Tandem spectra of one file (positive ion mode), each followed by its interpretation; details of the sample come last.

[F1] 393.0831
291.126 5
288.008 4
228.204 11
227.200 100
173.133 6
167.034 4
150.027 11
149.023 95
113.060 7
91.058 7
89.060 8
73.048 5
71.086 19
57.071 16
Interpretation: Fragments with one fitting formula: 173.133 C13H17+, 113.060 C6H9O2+, 89.060 C4H9O2+, 71.086 C5H11+, 57.071 C4H9+. It comes off at 18.9 min.

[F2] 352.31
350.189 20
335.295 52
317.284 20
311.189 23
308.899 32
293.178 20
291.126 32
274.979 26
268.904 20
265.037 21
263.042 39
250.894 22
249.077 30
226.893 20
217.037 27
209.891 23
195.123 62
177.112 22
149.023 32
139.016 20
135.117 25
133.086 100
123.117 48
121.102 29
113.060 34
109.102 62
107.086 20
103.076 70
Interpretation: Fragments with one fitting formula: 135.117 C10H15+, 133.086 C6H13O3+, 123.117 C9H15+, 121.102 C9H13+, 113.060 C6H9O2+, 109.102 C8H13+, 107.086 C8H11+, 103.076 C5H11O2+. Commonly read as 133.086 (polyethylene glycol unit), though other structures fit. It comes off at 18.8 min.

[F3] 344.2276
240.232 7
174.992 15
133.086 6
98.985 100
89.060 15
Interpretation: Fragments with one fitting formula: 133.086 C6H13O3+, 89.060 C4H9O2+. Commonly read as 89.060 (polyethylene glycol unit), though other structures fit. It comes off at 18.8 min.

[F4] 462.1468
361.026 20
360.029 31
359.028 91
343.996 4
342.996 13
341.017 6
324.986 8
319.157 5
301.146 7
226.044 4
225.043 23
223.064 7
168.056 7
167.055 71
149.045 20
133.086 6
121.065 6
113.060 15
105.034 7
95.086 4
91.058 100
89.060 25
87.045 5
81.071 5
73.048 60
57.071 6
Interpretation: Likely siloxane background ion. It comes off at 18.9 min.

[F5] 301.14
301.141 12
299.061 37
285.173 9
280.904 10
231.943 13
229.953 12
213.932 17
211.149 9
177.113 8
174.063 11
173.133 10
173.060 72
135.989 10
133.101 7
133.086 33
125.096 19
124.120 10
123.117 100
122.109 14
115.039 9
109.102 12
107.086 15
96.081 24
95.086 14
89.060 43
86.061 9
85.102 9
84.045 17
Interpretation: Fragments with one fitting formula: 173.133 C13H17+, 125.096 C8H13O+, 123.117 C9H15+, 115.039 C5H7O3+, 109.102 C8H13+, 107.086 C8H11+, 96.081 C6H10N+, 95.086 C7H11+, 89.060 C4H9O2+, 86.061 C4H8NO+, 85.102 C6H13+, 84.045 C4H6NO+. Commonly read as 89.060 (polyethylene glycol unit), 84.045 (glutamate or glutamine fragment), though other structures fit. It comes off at 18.9 min.

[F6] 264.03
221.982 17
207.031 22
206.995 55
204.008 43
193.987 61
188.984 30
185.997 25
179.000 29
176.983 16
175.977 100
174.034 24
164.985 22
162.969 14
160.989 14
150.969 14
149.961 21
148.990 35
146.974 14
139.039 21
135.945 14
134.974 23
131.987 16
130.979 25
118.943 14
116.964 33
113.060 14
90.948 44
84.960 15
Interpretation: Likely iron adduct ion: FeC9H15NO3Na+. It comes off at 18.9 min.

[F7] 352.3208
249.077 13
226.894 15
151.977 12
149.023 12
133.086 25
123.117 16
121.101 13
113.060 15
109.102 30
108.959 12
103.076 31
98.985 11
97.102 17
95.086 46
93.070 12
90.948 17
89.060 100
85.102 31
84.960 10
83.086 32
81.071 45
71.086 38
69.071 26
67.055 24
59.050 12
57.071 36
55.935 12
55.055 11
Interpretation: Fragments with one fitting formula: 133.086 C6H13O3+, 123.117 C9H15+, 121.101 C9H13+, 113.060 C6H9O2+, 109.102 C8H13+, 103.076 C5H11O2+, 97.102 C7H13+, 95.086 C7H11+, 93.070 C7H9+, 89.060 C4H9O2+, 85.102 C6H13+, 83.086 C6H11+, 81.071 C6H9+, 71.086 C5H11+, 69.071 C5H9+, 67.055 C5H7+, 59.050 C3H7O+. Commonly read as 133.086 (polyethylene glycol unit), 89.060 (polyethylene glycol unit), though other structures fit. It comes off at 18.8 min.

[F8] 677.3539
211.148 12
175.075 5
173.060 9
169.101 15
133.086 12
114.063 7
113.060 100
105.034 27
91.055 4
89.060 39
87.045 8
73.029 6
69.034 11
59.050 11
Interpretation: Fragments with one fitting formula: 113.060 C6H9O2+, 89.060 C4H9O2+, 87.045 C4H7O2+, 73.029 C3H5O2+, 69.034 C4H5O+, 59.050 C3H7O+. Commonly read as 89.060 (polyethylene glycol unit), though other structures fit. It comes off at 18.9 min.

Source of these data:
Organism or sample type: Theonella swinhoei
Mass spectrometer: Q Exactive
Study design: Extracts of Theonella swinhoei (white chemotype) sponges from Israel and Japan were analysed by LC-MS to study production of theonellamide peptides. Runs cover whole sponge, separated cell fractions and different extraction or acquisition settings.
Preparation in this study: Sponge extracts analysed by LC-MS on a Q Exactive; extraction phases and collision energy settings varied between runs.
Data set: Theonella swinhoei (white chemotype)
